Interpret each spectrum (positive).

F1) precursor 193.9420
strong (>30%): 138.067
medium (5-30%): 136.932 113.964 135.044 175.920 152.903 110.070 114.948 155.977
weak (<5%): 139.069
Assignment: Likely inorganic or metal-containing ion. (p = 0.80). Retention 0.1 min.

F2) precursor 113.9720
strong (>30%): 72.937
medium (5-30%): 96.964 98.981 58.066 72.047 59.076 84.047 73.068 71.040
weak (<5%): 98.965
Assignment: Likely inorganic or metal-containing ion. (p = 0.80). Retention 0.3 min.

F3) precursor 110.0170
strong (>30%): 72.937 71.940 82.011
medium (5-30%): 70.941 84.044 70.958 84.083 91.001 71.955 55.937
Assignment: Likely inorganic or metal-containing ion. A better scan would help confirm this. (p = 0.78). Retention 0.4 min.

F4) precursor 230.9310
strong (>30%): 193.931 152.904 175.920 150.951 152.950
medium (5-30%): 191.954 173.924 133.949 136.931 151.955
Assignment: Likely inorganic or metal-containing ion. (p = 0.80). Retention 0.7 min.

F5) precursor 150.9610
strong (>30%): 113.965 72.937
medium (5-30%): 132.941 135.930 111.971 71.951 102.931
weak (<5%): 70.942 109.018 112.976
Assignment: Likely inorganic or metal-containing ion. (p = 0.80). Retention 0.8 min.

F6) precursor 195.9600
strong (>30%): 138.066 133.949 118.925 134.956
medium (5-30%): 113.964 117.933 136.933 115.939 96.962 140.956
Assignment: Likely inorganic or metal-containing ion. (p = 0.80). Retention 1.0 min.

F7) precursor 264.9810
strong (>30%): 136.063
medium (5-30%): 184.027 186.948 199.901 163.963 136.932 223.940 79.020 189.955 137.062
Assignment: Likely inorganic or metal-containing ion. A better scan would help confirm this. (p = 0.71). Retention 1.1 min.

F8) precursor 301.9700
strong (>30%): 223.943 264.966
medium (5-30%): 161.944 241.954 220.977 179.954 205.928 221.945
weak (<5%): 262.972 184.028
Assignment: Likely inorganic or metal-containing ion. (p = 0.80). Retention 1.1 min.

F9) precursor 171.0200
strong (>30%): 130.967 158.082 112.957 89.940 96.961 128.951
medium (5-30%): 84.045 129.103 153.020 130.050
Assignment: Likely inorganic or metal-containing ion. (p = 0.80). Retention 1.2 min.

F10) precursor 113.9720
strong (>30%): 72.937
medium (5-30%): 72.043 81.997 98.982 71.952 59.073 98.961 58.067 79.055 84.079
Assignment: Likely inorganic or metal-containing ion. A better scan would help confirm this. (p = 0.78). Retention 1.4 min.

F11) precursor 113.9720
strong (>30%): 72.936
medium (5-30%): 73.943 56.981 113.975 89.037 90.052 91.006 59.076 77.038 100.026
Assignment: Likely inorganic or metal-containing ion. A better scan would help confirm this. (p = 0.78). Retention 1.9 min.

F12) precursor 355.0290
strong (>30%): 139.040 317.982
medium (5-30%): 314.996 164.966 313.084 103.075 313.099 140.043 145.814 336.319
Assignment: Best ion formula, uncertain: C14H16BrN2O4+. (p = 0.57). Retention 1.9 min.
Assigned peaks: m/z 314.996 C11H12BrN2O4+ (C3H4 lost); m/z 164.966 C3H6BrN2O+ (C11H10O3 lost); m/z 139.040 C7H7O3+; m/z 103.075 C5H11O2+

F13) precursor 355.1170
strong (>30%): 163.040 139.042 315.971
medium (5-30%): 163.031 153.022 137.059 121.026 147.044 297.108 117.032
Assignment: Best ion formula, uncertain: C20H19O6+. Some main peaks are unassigned, so the spectrum may be mixed. Retention 2.1 min.

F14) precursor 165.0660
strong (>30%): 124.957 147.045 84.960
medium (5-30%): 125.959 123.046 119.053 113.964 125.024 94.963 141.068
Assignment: Likely inorganic or metal-containing ion. A better scan would help confirm this. (p = 0.78). Retention 2.9 min.

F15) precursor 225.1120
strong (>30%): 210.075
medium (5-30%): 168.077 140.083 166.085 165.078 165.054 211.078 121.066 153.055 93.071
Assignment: Best ion formula, uncertain: C12H17O4+. A better scan would help confirm this. Retention 3.1 min.

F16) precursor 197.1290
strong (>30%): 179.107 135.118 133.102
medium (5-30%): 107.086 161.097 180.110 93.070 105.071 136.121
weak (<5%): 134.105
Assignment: Best ion formula, uncertain: C10H17N2O2+. Retention 3.3 min.

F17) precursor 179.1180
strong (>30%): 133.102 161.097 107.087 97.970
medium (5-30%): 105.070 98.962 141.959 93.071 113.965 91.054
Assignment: Ion formula C10H15N2O+; adduct and structure open. Retention 3.3 min.

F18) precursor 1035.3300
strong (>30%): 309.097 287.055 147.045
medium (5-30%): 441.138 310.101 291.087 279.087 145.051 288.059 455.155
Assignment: Best ion formula, uncertain: C48H59O25+. (p = 0.65). Retention 3.7 min.
Assigned peaks: m/z 455.155 C21H27O11+; m/z 441.138 C20H25O11+; m/z 309.097 C15H17O7+; m/z 291.087 C15H15O6+; m/z 287.055 C15H11O6+; m/z 279.087 C14H15O6+; m/z 147.045 C9H7O2+; m/z 145.051 C6H9O4+

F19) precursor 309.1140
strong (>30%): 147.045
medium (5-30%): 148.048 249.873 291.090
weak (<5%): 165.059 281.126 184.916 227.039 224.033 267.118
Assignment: Best ion formula, uncertain: C19H17O4+. (p = 0.54). Retention 3.9 min.
Assigned peaks: m/z 147.045 C9H7O2+ (C10H10O2 lost)

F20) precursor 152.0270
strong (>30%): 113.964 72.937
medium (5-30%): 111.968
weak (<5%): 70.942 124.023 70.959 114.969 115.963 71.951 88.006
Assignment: Likely inorganic or metal-containing ion. (p = 0.80). Retention 4.3 min.

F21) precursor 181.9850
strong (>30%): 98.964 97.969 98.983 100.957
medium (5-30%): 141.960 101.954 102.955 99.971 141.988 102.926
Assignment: Likely inorganic or metal-containing ion. (p = 0.80). Retention 5.0 min.

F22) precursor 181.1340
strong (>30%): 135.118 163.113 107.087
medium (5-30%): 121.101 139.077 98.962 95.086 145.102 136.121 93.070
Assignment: Best ion formula, uncertain: C10H17N2O+. Another ion of the same compound would help confirm this. Retention 5.2 min.

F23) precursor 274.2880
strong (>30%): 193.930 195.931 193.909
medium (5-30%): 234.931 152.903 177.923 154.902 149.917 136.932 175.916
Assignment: Likely inorganic or metal-containing ion. (p = 0.80). Retention 5.4 min.

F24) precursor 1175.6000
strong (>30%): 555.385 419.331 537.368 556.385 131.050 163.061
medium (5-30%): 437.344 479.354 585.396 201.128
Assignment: C61H91O22+; most likely C61H90O22 as [M+H]+. No structure assigned. Class: Prenol lipids. (p = 0.85). Retention 6.1 min.
Assigned peaks: m/z 419.331 C30H43O+; m/z 201.128 C14H17O+; m/z 163.061 C6H11O5+; m/z 131.050 C9H7O+

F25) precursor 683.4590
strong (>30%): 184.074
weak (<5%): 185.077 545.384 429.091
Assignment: Tentatively the lipid PS 27:0 (C33H64NO10P, [M+NH4]+). (p = 0.59). Retention 8.4 min.
Assigned peaks: m/z 184.074 C5H15NO4P+

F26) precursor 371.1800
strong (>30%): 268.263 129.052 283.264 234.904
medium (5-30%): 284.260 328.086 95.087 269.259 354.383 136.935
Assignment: Likely siloxane background ion. A better scan would help confirm this. (p = 0.93). Retention 8.5 min.

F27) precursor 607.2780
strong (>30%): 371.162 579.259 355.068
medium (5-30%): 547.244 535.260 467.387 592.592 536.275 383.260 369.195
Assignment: Likely siloxane background ion. A better scan would help confirm this. (p = 0.93). Retention 9.1 min.

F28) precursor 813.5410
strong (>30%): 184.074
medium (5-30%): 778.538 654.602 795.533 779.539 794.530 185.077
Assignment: Likely siloxane background ion. A better scan would help confirm this. (p = 0.93). Retention 10.1 min.

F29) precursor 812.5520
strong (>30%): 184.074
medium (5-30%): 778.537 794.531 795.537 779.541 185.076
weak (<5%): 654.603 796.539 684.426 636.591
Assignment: Tentatively the lipid PC 36:5;O2 (C44H78NO10P, [M+H]+). (p = 0.65). Retention 10.2 min.
Assigned peaks: m/z 794.531 C44H77NO9P+ (H2O lost)

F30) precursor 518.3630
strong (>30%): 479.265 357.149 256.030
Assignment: Likely siloxane background ion. A better scan would help confirm this. (p = 0.93). Retention 10.5 min.

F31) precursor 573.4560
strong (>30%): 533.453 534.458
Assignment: Likely siloxane background ion. A better scan would help confirm this. (p = 0.93). Retention 10.7 min.

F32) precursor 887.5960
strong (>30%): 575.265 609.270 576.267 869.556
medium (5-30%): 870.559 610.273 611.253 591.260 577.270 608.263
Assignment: Likely siloxane background ion. A better scan would help confirm this. (p = 0.93). Retention 11.2 min.

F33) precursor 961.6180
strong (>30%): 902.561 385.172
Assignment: Likely siloxane background ion. A better scan would help confirm this. (p = 0.93). Retention 11.4 min.

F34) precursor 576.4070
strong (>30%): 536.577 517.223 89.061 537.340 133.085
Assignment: Likely siloxane background ion. A better scan would help confirm this. (p = 0.93). Retention 11.4 min.

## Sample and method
Organism or sample type: Camellia sinensis
Material: green tea
Title: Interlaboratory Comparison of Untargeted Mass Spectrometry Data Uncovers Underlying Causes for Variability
